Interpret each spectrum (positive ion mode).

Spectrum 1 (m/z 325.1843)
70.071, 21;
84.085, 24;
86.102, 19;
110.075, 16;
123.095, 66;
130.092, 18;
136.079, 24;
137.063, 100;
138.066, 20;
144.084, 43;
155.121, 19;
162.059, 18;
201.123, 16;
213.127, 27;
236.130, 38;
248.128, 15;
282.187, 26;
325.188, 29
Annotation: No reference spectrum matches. No confident formula. Retention time: 169 s.

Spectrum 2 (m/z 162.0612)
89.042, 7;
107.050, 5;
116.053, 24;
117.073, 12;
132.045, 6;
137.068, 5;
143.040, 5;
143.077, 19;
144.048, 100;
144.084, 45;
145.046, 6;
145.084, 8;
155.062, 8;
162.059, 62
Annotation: Ion C6H12NO2S+, likely [M+H]+ of C6H11NO2S; structure open. Estimated probability 0.89. Retention time: 161 s.

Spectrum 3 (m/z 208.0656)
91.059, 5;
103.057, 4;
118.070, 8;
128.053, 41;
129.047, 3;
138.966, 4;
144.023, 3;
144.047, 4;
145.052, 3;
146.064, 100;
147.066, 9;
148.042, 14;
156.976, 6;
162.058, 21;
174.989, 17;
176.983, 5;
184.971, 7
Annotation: Ion C7H14NO4S+, likely [M+H]+ of C7H13NO4S; structure open. Class: Carboxylic acids and derivatives. A better scan would help confirm this. Estimated probability 0.83. Retention time: 99 s.

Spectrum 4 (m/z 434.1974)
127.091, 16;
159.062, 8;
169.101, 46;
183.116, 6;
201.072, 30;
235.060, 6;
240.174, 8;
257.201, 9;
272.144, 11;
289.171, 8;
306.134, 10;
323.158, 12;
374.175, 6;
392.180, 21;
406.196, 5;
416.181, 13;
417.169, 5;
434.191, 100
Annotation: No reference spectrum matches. No confident formula. Mass differences fit NH3 to 417.169, C2H4O2 to 374.175, C6H10O5 to 272.144. Retention time: 81 s.

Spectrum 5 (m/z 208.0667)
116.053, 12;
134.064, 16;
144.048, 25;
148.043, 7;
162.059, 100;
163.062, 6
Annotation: Best ion formula, uncertain: C7H14NO4S+. Another ion of the same compound would help confirm this. Estimated probability 0.68. Retention time: 170 s.

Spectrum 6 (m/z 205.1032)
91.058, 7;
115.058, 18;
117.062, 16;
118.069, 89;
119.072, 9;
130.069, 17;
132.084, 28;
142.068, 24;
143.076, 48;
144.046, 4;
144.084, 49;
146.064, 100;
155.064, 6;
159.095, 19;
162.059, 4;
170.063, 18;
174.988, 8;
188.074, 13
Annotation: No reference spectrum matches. Tentative formulas, best first: C8H17N2O2S+, score 0.53. Top candidate: [M+H]+ of C8H16N2O2S. Retention time: 125 s.

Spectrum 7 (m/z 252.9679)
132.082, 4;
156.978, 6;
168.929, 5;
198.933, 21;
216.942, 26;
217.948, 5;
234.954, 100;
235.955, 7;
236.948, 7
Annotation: Reads as inorganic or metal-containing ion. Estimated probability 0.80. Retention time: 138 s.

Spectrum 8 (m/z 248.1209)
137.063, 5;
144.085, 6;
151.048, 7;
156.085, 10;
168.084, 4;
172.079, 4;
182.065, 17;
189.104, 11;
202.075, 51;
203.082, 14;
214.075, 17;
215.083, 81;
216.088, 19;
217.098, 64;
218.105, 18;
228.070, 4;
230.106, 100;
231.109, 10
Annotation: Reads as metal adduct ion. Estimated probability 0.51. Retention time: 164 s.

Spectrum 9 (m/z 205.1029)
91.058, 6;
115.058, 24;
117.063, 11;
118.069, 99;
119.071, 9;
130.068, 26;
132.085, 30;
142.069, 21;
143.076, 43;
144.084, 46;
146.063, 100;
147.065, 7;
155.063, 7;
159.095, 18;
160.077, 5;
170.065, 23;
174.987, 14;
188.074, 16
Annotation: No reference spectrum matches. Tentative formulas, best first: C8H17N2O2S+, score 0.61. Top candidate: [M+H]+ of C8H16N2O2S. Under C8H17N2O2S+: peaks explained: 146.063 C6H12NOS+, 144.084 C7H14NS+, 118.069 C5H12NS+. Mass differences fit H2O + NH3 to 170.065. Retention time: 122 s.

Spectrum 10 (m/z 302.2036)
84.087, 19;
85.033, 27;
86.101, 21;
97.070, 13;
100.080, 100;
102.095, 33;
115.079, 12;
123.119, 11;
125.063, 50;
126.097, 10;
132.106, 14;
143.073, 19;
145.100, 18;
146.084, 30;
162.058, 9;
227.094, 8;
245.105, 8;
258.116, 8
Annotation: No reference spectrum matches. No confident formula. Retention time: 160 s.

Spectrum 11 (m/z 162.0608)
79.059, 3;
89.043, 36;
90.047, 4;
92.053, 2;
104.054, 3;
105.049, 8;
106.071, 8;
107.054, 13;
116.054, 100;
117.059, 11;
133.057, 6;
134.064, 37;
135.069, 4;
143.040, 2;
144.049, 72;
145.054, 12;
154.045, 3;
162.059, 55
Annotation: Ion C6H12NO2S+, likely [M+H]+ of C6H11NO2S; structure open. Estimated probability 0.83. Retention time: 170 s.

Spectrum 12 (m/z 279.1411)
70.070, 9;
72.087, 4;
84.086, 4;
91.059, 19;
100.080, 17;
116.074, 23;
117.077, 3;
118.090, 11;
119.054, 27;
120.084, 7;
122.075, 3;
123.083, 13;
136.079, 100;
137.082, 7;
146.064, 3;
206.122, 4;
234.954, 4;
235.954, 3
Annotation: Best ion formula, uncertain: C19H19O2+. This spectrum alone may not be enough to confirm it. Much of the strong signal is not assigned to this ion. Retention time: 150 s.

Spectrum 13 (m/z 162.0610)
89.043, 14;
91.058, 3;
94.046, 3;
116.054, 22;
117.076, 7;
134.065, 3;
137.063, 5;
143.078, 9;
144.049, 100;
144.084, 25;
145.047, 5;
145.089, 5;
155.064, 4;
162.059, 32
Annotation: Ion C6H12NO2S+, likely [M+H]+ of C6H11NO2S; structure open. Estimated probability 0.89. Retention time: 162 s.

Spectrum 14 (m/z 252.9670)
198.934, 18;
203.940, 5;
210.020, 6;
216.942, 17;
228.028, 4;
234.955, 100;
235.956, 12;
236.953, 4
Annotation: Reads as inorganic or metal-containing ion. Estimated probability 0.80. Retention time: 97 s.

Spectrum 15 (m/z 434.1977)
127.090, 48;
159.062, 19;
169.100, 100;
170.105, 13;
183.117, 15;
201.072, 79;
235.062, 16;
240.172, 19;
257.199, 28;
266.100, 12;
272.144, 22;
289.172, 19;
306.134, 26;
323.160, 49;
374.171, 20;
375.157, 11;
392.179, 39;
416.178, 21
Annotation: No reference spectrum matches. No confident formula. Mass differences fit C6H10O5 to 272.144. Retention time: 79 s.

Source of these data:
Source: Mus musculus
Acquired on: impact
Run details: health: Chagas disease (infected); infection phase: post; method: LC-MS C18 positive ESI, maXis Impact; extract: 50% methanol; material: feces; treatment: Trypanosoma cruzi infection (CL+Luc); latitude and longitude as deposited: 32.84 N, 117.26 W; time: day 49 post-infection
MassIVE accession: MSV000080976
